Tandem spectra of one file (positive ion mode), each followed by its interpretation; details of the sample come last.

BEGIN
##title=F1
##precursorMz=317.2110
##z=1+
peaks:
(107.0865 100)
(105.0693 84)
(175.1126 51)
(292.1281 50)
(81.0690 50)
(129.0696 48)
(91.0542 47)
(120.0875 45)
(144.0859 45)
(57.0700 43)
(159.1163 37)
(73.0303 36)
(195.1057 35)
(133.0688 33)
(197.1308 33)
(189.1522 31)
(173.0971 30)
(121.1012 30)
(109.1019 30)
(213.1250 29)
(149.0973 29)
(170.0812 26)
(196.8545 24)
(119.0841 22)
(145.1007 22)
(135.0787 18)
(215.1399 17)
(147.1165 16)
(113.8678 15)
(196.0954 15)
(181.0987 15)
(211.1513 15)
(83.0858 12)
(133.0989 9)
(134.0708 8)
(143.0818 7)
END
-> The ion is C20H29O3+. Retention 4.0 min.

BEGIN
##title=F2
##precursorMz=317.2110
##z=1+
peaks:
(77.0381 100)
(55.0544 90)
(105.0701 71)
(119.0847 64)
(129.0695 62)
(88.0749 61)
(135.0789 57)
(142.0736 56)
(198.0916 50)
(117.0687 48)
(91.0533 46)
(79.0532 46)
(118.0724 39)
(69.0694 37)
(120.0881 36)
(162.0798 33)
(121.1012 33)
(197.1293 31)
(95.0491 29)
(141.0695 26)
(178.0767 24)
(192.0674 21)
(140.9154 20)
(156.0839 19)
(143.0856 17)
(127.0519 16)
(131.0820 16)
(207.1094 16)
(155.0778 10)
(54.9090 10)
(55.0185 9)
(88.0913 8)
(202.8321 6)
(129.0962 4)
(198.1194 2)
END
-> The ion is C20H29O3+. Retention 4.0 min.

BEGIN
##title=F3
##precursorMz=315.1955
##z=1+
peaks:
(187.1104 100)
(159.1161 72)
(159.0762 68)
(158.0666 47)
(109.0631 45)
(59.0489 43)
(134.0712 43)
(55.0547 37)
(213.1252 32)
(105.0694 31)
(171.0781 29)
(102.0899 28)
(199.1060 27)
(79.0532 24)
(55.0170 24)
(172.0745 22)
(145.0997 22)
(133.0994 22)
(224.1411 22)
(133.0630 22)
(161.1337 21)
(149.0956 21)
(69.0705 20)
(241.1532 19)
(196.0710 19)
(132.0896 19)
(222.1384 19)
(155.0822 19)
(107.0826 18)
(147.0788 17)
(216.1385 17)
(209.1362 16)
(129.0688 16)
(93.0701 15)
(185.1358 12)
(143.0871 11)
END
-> The ion is C20H27O3+. Retention 4.0 min.

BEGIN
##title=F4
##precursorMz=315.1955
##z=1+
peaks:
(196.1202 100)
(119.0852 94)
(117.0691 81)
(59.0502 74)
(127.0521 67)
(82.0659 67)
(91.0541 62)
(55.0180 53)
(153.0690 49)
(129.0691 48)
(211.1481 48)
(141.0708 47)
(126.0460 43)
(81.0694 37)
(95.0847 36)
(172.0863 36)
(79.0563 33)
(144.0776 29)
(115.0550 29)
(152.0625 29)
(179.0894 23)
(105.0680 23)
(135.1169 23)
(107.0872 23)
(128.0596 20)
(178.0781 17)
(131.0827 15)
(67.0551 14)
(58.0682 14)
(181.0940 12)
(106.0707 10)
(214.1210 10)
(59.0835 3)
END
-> The ion is C20H27O3+. Retention 4.0 min.
Assigned peaks: 55.0180 C3H3O+; 67.0551 C5H7+; 81.0694 C6H9+; 91.0541 C7H7+; 95.0847 C7H11+; 115.0550 C9H7+; 117.0691 C9H9+; 119.0852 C9H11+; 126.0460 C10H6+•; 129.0691 C10H9+; 135.1169 C10H15+; 141.0708 C11H9+; 152.0625 C12H8+•; 153.0690 C12H9+; 211.1481 C16H19+

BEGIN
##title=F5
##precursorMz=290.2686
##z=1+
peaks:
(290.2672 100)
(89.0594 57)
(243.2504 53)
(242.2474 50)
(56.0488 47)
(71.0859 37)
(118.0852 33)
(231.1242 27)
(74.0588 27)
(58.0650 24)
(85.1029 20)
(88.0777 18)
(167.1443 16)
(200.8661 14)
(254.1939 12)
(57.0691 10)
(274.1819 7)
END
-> Likely formula C16H35NO3 ([M+H]+, ion C16H36NO3+). Retention 4.0 min.
Possible structures (probability): hydroxyhexadecanoate, CCCCCCCCCCCCCCC(O)C(=O)O as [M+NH4]+ 0.11; CC(C)OCCOCC(O)CNCC(C(C)C)C(C)C as [M+H]+ 0.04; other 0.85
Assigned peaks: 56.0488 C3H6N+; 57.0691 C4H9+; 58.0650 C3H8N+; 71.0859 C5H11+; 118.0852 C5H12NO2+; 242.2474 C15H32NO+ (CH4O2 lost); 290.2672 C16H36NO3+ precursor

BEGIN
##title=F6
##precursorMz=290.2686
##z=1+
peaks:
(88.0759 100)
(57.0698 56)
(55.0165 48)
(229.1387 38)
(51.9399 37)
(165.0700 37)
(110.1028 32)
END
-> Likely formula C16H35NO3 ([M+H]+, ion C16H36NO3+). Retention 4.0 min.

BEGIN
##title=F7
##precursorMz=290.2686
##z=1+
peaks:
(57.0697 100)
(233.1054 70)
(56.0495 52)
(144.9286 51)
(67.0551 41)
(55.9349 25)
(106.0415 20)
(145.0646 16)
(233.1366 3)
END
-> Tentative composition C16H36NO3+. Retention 4.0 min.
Assigned peaks: 57.0697 C4H9+; 67.0551 C5H7+

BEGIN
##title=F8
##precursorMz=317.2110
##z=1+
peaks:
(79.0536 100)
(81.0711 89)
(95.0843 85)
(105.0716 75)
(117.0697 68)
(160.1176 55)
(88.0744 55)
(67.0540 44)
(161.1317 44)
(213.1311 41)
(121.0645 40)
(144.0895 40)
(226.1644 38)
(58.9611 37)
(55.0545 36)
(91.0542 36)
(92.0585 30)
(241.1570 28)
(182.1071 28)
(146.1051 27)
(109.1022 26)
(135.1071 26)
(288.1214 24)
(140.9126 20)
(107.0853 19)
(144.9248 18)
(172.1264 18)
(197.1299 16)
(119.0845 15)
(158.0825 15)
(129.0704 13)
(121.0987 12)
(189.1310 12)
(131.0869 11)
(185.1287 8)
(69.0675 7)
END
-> The ion is C20H29O3+. Retention 4.0 min.

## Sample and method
Organism: Tunicata
Acquired on: 6545 Q-TOF LC/MS
Preparation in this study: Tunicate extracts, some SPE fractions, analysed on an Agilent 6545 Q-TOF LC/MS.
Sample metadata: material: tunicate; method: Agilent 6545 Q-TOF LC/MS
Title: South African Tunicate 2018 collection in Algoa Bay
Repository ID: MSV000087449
